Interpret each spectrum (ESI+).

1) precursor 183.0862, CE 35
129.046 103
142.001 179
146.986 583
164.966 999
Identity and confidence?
Best ion formula, uncertain: C6H15O6+. Some main peaks are unassigned, so the spectrum may be mixed. tR 1753 s.

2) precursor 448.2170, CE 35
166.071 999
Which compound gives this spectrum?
Ranked ion formulas (unconfirmed): C20H34NO10+ 0.54. The first would be C20H30O10 as [M+NH4]+. tR 1680 s.

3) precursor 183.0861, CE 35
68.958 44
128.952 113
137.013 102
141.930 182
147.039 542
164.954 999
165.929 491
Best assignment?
Best ion formula, uncertain: C6H15O6+. Some main peaks are unassigned, so the spectrum may be mixed. tR 1509 s.

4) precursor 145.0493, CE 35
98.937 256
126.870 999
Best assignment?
Best ion formula, uncertain: C6H9O4+. Some main peaks are unassigned, so the spectrum may be mixed. tR 1435 s.

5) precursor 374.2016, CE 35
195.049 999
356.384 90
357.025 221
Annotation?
Best ion formula, uncertain: C14H32NO10+. Another ion of the same compound would help confirm this. tR 1725 s.

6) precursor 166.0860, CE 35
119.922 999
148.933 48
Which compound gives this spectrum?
Best ion formula, uncertain: C9H12NO2+. A better scan would help confirm this. Some main peaks are unassigned, so the spectrum may be mixed. tR 1736 s.

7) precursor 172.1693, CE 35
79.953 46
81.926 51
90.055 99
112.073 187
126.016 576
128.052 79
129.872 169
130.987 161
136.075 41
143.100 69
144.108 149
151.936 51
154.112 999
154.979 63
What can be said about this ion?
Best ion formula, uncertain: C10H22NO+. Some main peaks are unassigned, so the spectrum may be mixed. tR 1373 s.

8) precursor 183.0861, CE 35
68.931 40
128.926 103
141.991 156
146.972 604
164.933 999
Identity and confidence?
Best ion formula, uncertain: C6H15O6+. Some main peaks are unassigned, so the spectrum may be mixed. tR 1718 s.

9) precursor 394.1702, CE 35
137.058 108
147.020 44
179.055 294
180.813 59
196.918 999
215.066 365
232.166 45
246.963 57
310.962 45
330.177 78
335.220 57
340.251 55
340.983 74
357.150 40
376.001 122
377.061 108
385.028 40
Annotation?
Best ion formula, uncertain: C16H28NO10+. A better scan would help confirm this. Some main peaks are unassigned, so the spectrum may be mixed. tR 1626 s.

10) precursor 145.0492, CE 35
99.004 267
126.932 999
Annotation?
Best ion formula, uncertain: C6H9O4+. A better scan would help confirm this. Some main peaks are unassigned, so the spectrum may be mixed. tR 1398 s.

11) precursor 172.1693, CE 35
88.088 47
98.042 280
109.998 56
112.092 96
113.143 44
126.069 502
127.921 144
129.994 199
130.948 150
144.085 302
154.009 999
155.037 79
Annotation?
Best ion formula, uncertain: C10H22NO+. Some main peaks are unassigned, so the spectrum may be mixed. tR 1446 s.

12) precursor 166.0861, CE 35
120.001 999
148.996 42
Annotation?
Best ion formula, uncertain: C9H12NO2+. Some main peaks are unassigned, so the spectrum may be mixed. tR 1762 s.

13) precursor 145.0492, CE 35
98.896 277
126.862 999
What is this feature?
Best ion formula, uncertain: C6H9O4+. A better scan would help confirm this. Some main peaks are unassigned, so the spectrum may be mixed. tR 1372 s.

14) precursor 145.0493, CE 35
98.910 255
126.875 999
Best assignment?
Best ion formula, uncertain: C6H9O4+. Some main peaks are unassigned, so the spectrum may be mixed. tR 1430 s.

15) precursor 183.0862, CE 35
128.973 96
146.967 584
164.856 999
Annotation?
Best ion formula, uncertain: C6H15O6+. Some main peaks are unassigned, so the spectrum may be mixed. tR 1559 s.

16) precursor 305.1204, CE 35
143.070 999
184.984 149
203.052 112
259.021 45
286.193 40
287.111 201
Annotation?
Precursor loses H2O to 287.111. Ranked ion formulas (unconfirmed): C11H22NaO8+ 0.26. tR 1648 s.

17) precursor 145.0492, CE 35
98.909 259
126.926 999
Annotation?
Best ion formula, uncertain: C6H9O4+. A better scan would help confirm this. Some main peaks are unassigned, so the spectrum may be mixed. tR 1401 s.

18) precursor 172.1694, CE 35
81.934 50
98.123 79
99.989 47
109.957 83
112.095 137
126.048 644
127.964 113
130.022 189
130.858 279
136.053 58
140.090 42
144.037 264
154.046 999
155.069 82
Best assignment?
Best ion formula, uncertain: C10H22NO+. Some main peaks are unassigned, so the spectrum may be mixed. tR 1412 s.

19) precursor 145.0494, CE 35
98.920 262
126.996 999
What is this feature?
Best ion formula, uncertain: C6H9O4+. Some main peaks are unassigned, so the spectrum may be mixed. tR 1405 s.

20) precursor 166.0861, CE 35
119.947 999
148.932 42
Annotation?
Best ion formula, uncertain: C9H12NO2+. Some main peaks are unassigned, so the spectrum may be mixed. tR 1741 s.

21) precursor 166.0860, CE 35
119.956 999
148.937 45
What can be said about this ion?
Best ion formula, uncertain: C9H12NO2+. Some main peaks are unassigned, so the spectrum may be mixed. tR 1738 s.

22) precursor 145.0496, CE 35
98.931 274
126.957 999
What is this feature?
Best ion formula, uncertain: C6H9O4+. A better scan would help confirm this. Some main peaks are unassigned, so the spectrum may be mixed. tR 1370 s.

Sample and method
Listed for the study as a whole: Petroselinum crispum, blank sample
Instrument: LTQ-FT (Thermo Fisher Scientific)
Sample: organism: Petroselinum crispum; tissue: shoot; cultivar: Paramount
Dataset: LC-MS analysis of parsley
